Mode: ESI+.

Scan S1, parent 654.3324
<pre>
57.0707[15.3] = C4H9+
59.0612[80.5]
83.0497[20.4] = C5H7O+
147.1167[19.8] = C11H15+
239.0455[7.4] = C4H17O7P2+
337.0234[49.0]
393.0861[28.0] = C15H23O8P2+
469.1179[10.1] = C21H27O8P2+ (loss of C12H27N)
525.1805[38.2] = C25H35O8P2+ (loss of C8H19N)
526.1851[9.0]
581.2424[82.1] = C29H43O8P2+ (loss of C4H11N)
582.2469[16.0]
637.3050[100.0] = C33H51O8P2+ (loss of NH3)
638.3088[26.1]
</pre>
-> Tentatively CC(C)(C)c1ccc(OP2(=O)OCC3(CO2)COP(=O)(Oc2ccc(C(C)(C)C)cc2C(C)(C)C)OC3)c(C(C)(C)C)c1 (C33H50O8P2, [M+NH4]+). Estimated probability 0.57. Eluted at 3.4 min.
Ranked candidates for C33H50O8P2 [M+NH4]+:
- CC(C)(C)c1ccc(OP2(=O)OCC3(CO2)COP(=O)(Oc2ccc(C(C)(C)C)cc2C(C)(C)C)OC3)c(C(C)(C)C)c1: 0.57
- something else: 0.43

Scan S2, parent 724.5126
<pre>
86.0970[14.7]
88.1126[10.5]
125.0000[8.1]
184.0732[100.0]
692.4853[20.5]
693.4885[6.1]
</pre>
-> Fragments with one fitting formula: 88.1126 C5H14N+, 86.0970 C5H12N+. Eluted at 3.5 min.

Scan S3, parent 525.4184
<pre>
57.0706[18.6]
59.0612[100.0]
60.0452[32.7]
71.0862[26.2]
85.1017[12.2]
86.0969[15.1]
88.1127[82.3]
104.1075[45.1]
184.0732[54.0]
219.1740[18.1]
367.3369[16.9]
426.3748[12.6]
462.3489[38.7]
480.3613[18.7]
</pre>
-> Mass differences fit C2H7N to 480.3613. Fragments with one fitting formula: 104.1075 C5H14NO+, 88.1127 C5H14N+, 86.0969 C5H12N+, 85.1017 C6H13+, 71.0862 C5H11+, 60.0452 C2H6NO+, 59.0612 C2H7N2+, 57.0706 C4H9+. Commonly read as 104.1075 (choline), though other structures fit. Eluted at 3.7 min.

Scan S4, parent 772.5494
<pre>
60.0815[3.6]
86.0970[19.2] = C5H12N+
125.0000[10.2] = C2H6O4P+
184.0734[100.0]
185.0766[3.8]
754.5375[11.1] = C42H77NO8P+ (loss of H2O)
755.5394[3.7]
772.5497[3.2] = C42H79NO9P+ (precursor)
</pre>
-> Probably PC 34:3;O, C42H78NO9P, as [M+H]+. Estimated probability 0.87. Eluted at 3.7 min.

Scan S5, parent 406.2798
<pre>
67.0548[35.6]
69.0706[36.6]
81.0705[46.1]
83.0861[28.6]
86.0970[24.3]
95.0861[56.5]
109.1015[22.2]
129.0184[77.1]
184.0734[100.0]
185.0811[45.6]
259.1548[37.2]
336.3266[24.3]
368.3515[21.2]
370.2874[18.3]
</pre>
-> Fragments with one fitting formula: 109.1015 C8H13+, 95.0861 C7H11+, 86.0970 C5H12N+, 83.0861 C6H11+, 81.0705 C6H9+, 69.0706 C5H9+, 67.0548 C5H7+. Eluted at 3.7 min.

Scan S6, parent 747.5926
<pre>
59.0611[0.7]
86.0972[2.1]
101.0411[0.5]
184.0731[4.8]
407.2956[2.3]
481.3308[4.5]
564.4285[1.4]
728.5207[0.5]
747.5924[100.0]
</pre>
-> Fragments with one fitting formula: 86.0972 C5H12N+, 59.0611 C2H7N2+. Eluted at 3.5 min.

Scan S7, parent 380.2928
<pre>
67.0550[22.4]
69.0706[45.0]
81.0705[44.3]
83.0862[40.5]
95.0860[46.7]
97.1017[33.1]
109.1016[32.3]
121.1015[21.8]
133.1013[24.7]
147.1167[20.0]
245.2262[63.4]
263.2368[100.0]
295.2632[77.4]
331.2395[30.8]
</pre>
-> Ranked ion formulas (unconfirmed): C21H38N3O3+ 0.52. Top candidate: [M+H]+ of C21H37N3O3. Assuming C21H38N3O3+: main product ions: 331.2395 C20H31N2O2+, 295.2632 C19H35O2+, 263.2368 C18H31O+, 245.2262 C18H29+, 147.1167 C11H15+, 133.1013 C10H13+, 121.1015 C9H13+, 109.1016 C8H13+, 97.1017 C7H13+, 95.0860 C7H11+, 83.0862 C6H11+, 81.0705 C6H9+, 69.0706 C5H9+, 67.0550 C5H7+. Eluted at 3.3 min.

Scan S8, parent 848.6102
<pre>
86.0970[18.8] = C5H12N+
125.0000[10.5] = C2H6O4P+
184.0733[100.0]
185.0768[5.5]
790.5582[8.9]
</pre>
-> Ion formula C49H87NO8P+; adduct and structure open. Likely class: Glycerophospholipids. This scan alone may not settle the call. Estimated probability 0.93. Eluted at 3.4 min.

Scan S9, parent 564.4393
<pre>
59.0612[6.5]
60.0816[6.4] = C3H10N+
86.0970[18.9] = C5H12N+
104.1074[100.0] = C5H14NO+
125.0000[12.6] = C2H6O4P+
184.0734[18.5]
564.4388[42.7] = C30H63NO6P+ (precursor)
</pre>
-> Likely formula C30H62NO6P ([M+H]+, ion C30H63NO6P+). Likely class: Glycerophospholipids. Estimated probability 0.94. Eluted at 3.7 min.

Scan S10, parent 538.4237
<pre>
59.0612[10.7]
60.0816[6.7] = C3H10N+
86.0970[19.1] = C5H12N+
104.1074[100.0] = C5H14NO+
105.1107[3.4]
125.0000[11.8] = C2H6O4P+
184.0734[20.3]
538.4234[38.6] = C28H61NO6P+ (precursor)
</pre>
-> Likely formula C28H60NO6P ([M+H]+, ion C28H61NO6P+). Likely class: Glycerophospholipids. Estimated probability 0.87. Eluted at 3.6 min.

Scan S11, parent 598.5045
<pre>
59.0612[39.2]
67.0549[15.7] = C5H7+
69.0706[14.6] = C5H9+
81.0706[17.0] = C6H9+
88.1127[32.8]
95.0861[23.9] = C7H11+
97.1017[14.1] = C7H13+
111.0445[32.2] = C6H7O2+
129.0549[17.4] = C6H9O3+
391.3554[20.7] = C26H47O2+
393.2994[24.6]
517.4227[30.6]
535.4363[100.0] = C33H59O5+ (loss of C2H9NO)
536.4424[19.1]
</pre>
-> Best ion formula, uncertain: C35H68NO6+. Estimated probability 0.50. Eluted at 3.7 min.

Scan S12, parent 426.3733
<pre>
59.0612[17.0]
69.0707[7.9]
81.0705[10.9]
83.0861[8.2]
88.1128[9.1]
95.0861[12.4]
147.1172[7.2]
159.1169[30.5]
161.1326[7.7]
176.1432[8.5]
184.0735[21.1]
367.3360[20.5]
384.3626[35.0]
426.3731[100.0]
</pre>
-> Mass differences fit C2H2O to 384.3626. Fragments with one fitting formula: 147.1172 C11H15+, 95.0861 C7H11+, 88.1128 C5H14N+, 83.0861 C6H11+, 81.0705 C6H9+, 69.0707 C5H9+, 59.0612 C2H7N2+. Eluted at 3.7 min.

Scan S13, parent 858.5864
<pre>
60.0816[3.2]
86.0971[21.9] = C5H12N+
125.0001[9.7] = C2H6O4P+
184.0734[100.0]
185.0771[5.9]
675.5170[10.9]
676.5236[3.4]
799.5082[3.2]
858.5776[12.1]
</pre>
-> Likely formula C46H84NO11P ([M+H]+, ion C46H85NO11P+). Likely class: Glycerophospholipids. Estimated probability 0.79. Eluted at 3.4 min.
Ranked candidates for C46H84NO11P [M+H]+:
- CCC=CCC(C=CC1C2CC(OO2)C1CC=CCCCC(=O)OC(COCCCCCCCCCCCCCCCCCC)COP(=O)([O-])OCC[N+](C)(C)C)OO: 0.05
- CCCCCCCCCCCCCCCCCC(=O)OCC(COP(=O)([O-])OCC[N+](C)(C)C)OC(=O)CCCC=CCC1C(O)CC(=O)C1C=CC(O)CCCCC: 0.04
- something else: 0.91

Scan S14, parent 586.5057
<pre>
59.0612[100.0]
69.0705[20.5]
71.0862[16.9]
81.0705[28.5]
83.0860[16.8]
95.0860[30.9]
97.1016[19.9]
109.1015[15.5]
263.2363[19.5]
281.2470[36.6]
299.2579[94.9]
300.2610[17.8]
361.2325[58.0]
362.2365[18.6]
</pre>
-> Fragments with one fitting formula: 109.1015 C8H13+, 97.1016 C7H13+, 95.0860 C7H11+, 83.0860 C6H11+, 81.0705 C6H9+, 71.0862 C5H11+, 69.0705 C5H9+, 59.0612 C2H7N2+. Eluted at 3.4 min.

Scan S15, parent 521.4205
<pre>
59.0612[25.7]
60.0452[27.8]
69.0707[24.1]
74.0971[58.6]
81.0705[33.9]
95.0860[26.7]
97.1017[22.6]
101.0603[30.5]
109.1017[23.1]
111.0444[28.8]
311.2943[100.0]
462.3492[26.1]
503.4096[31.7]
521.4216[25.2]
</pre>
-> Mass differences fit C3H9N to 462.3492. Fragments with one fitting formula: 109.1017 C8H13+, 97.1017 C7H13+, 95.0860 C7H11+, 81.0705 C6H9+, 74.0971 C4H12N+, 69.0707 C5H9+, 60.0452 C2H6NO+, 59.0612 C2H7N2+. Eluted at 3.7 min.

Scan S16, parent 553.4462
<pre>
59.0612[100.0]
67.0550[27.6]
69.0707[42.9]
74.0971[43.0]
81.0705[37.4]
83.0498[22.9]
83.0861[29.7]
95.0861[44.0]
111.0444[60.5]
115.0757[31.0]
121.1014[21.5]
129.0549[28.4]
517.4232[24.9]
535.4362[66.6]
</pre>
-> Mass differences fit H2O to 535.4362. Fragments with one fitting formula: 121.1014 C9H13+, 95.0861 C7H11+, 83.0861 C6H11+, 81.0705 C6H9+, 74.0971 C4H12N+, 69.0707 C5H9+, 67.0550 C5H7+, 59.0612 C2H7N2+. Ranked ion formulas (unconfirmed): C34H57N4O2+ 0.44. Eluted at 3.7 min.

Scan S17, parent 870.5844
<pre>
86.0970[24.3] = C5H12N+
125.0000[11.0] = C2H6O4P+
184.0733[100.0]
185.0770[5.7]
687.5164[3.8]
870.5816[8.8] = C47H85NO11P+ (precursor)
</pre>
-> Best ion formula, uncertain: C47H85NO11P+. Another ion of the same compound would help confirm this. Estimated probability 0.52. Eluted at 3.3 min.

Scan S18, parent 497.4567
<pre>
57.0707[43.9] = C4H9+
59.0612[100.0]
71.0863[52.3] = C5H11+
85.1017[39.7] = C6H13+
86.0970[9.4]
99.1175[5.7] = C7H15+
101.0602[25.3] = C5H9O2+
104.1075[22.6]
111.0444[25.6] = C6H7O2+
129.0547[24.2] = C6H9O3+
147.0653[19.0] = C6H11O4+
184.0733[29.4]
297.2415[7.6] = C18H33O3+
311.2591[6.1] = C19H35O3+ (loss of C12H26O)
</pre>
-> Ion formula C31H61O4+; adduct and structure open. Likely class: Fatty Acyls. Estimated probability 0.95. Eluted at 3.4 min.

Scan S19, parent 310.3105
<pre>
57.0707[31.7] = C4H9+
69.0706[58.0] = C5H9+
71.0862[21.9] = C5H11+
81.0705[28.6] = C6H9+
83.0862[46.1] = C6H11+
95.0860[28.8] = C7H11+
97.1017[42.2] = C7H13+
103.0758[38.8]
109.1015[18.6] = C8H13+
121.1013[17.7] = C9H13+ (loss of C11H27NO)
135.1169[17.7] = C10H15+ (loss of C10H25NO)
275.2731[17.7] = C20H35+ (loss of H2O + NH3)
293.2834[21.1] = C20H37O+ (loss of NH3)
310.3103[100.0] = C20H40NO+ (precursor)
</pre>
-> Ion formula C20H40NO+; adduct and structure open. Likely class: Fatty Acyls. Estimated probability 0.96. Eluted at 3.3 min.

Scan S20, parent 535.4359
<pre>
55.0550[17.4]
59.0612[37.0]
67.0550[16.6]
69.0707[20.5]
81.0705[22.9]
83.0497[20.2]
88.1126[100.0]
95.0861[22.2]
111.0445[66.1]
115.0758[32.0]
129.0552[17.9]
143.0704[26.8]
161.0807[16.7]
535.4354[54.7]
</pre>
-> Fragments with one fitting formula: 95.0861 C7H11+, 88.1126 C5H14N+, 81.0705 C6H9+, 69.0707 C5H9+, 67.0550 C5H7+, 59.0612 C2H7N2+, 55.0550 C4H7+. Eluted at 3.7 min.

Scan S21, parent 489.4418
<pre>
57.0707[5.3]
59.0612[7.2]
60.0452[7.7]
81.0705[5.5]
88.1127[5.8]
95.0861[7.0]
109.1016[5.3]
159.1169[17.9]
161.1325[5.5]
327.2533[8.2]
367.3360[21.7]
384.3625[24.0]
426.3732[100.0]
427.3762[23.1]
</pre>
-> Fragments with one fitting formula: 109.1016 C8H13+, 95.0861 C7H11+, 88.1127 C5H14N+, 81.0705 C6H9+, 60.0452 C2H6NO+, 59.0612 C2H7N2+, 57.0707 C4H9+. Ranked ion formulas (unconfirmed): C31H57N2O2+ 0.41. Eluted at 3.7 min.

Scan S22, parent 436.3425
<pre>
57.0707[7.4] = C4H9+
71.0863[19.5] = C5H11+
89.0603[3.9]
149.0234[100.0] = C8H5O3+
150.0265[4.8]
167.0338[16.9] = C8H7O4+
279.1592[5.3] = C16H23O4+ (loss of C10H23N)
419.3747[3.5]
</pre>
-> Likely formula C26H42O4 ([M+NH4]+, ion C26H46NO4+). Likely class: Benzene and substituted derivatives. Estimated probability 0.92. Eluted at 3.5 min.
Ranked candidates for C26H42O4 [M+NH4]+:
- Dinonyl phthalate, CCCCCCCCCOC(=O)c1ccccc1C(=O)OCCCCCCCCC: 0.11
- Octyl decyl phthalate, CCCCCCCCCCOC(=O)c1ccccc1C(=O)OCCCCCCCC: 0.05
- 1-O-heptyl 2-O-undecyl benzene-1,2-dicarboxylate, CCCCCCCCCCCOC(=O)c1ccccc1C(=O)OCCCCCCC: 0.04
- bis(2-ethylheptyl) benzene-1,2-dicarboxylate, CCCCCC(CC)COC(=O)c1ccccc1C(=O)OCC(CC)CCCCC: 0.03
- something else: 0.77

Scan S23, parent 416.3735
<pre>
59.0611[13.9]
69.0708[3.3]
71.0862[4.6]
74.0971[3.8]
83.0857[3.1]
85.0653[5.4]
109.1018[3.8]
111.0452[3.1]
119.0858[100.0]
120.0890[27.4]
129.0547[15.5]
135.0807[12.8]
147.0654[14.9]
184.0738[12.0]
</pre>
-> Ranked ion formulas (unconfirmed): C24H50NO4+ 0.55. Assuming C24H50NO4+: main product ions: 147.0654 C6H11O4+, 135.0807 C9H11O+, 129.0547 C6H9O3+, 119.0858 C9H11+, 85.0653 C5H9O+, 71.0862 C5H11+. Eluted at 3.6 min.

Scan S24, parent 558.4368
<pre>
57.0707[4.4] = C4H9+
59.0612[6.5]
70.0659[9.5]
71.0861[3.3]
88.0763[19.8]
102.0918[16.5]
256.2632[100.0] = C16H34NO+
257.2666[8.6]
558.4369[85.5] = C31H60NO7+ (precursor)
</pre>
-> Ion formula C31H60NO7+; adduct and structure open. Likely class: Glycerolipids. This scan alone may not settle the call. Estimated probability 0.92. Eluted at 3.5 min.

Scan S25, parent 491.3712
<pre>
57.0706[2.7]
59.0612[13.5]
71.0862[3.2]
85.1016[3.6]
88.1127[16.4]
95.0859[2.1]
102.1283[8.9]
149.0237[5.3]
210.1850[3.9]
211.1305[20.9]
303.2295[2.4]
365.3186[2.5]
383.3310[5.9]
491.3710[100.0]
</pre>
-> Fragments with one fitting formula: 102.1283 C6H16N+, 95.0859 C7H11+, 88.1127 C5H14N+, 85.1016 C6H13+, 71.0862 C5H11+, 59.0612 C2H7N2+, 57.0706 C4H9+. Eluted at 3.3 min.

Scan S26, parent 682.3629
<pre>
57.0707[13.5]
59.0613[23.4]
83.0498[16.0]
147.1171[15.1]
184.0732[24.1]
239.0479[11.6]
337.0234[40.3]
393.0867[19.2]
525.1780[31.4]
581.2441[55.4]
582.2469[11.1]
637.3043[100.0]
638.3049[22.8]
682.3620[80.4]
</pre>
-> Fragments with one fitting formula: 147.1171 C11H15+, 59.0613 C2H7N2+, 57.0707 C4H9+. Eluted at 3.5 min.

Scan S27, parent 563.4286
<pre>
59.0612[10.3]
88.1125[3.0]
247.1665[3.5]
283.1889[3.4]
339.2505[93.8] = C18H36NaO4+
340.2538[11.9]
563.4285[100.0] = C32H60NaO6+ (precursor)
</pre>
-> Best ion formula, uncertain: C32H60NaO6+. Estimated probability 0.59. Eluted at 3.4 min.

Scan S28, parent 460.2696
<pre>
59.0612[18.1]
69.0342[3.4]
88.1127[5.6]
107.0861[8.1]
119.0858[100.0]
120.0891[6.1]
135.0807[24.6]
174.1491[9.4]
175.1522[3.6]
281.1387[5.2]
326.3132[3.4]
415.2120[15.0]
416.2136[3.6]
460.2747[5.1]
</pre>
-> Mass differences fit C2H7N to 415.2120. Fragments with one fitting formula: 119.0858 C9H11+, 107.0861 C8H11+, 88.1127 C5H14N+, 59.0612 C2H7N2+. Ranked ion formulas (unconfirmed): C27H34N5O2+ 0.10. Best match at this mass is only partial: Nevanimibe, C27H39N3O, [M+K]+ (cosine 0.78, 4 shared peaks). Eluted at 3.6 min.

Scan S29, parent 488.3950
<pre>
57.0707[12.7] = C4H9+
59.0612[14.1]
60.0453[6.8]
74.0971[10.6]
81.0705[4.6] = C6H9+
95.0863[5.3] = C7H11+
109.1017[6.3] = C8H13+
127.1118[12.0] = C8H15O+
159.1171[14.3] = C12H15+
327.2532[29.1] = C19H35O4+ (loss of C8H19NO2)
328.2559[4.8]
367.3356[17.9]
384.3622[19.1]
426.3731[100.0]
</pre>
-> Best ion formula, uncertain: C27H54NO6+. Eluted at 3.7 min.

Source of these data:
Source: Homo sapiens
Material: plasma
Extract: chloroform/methanol (2:1)
Dataset: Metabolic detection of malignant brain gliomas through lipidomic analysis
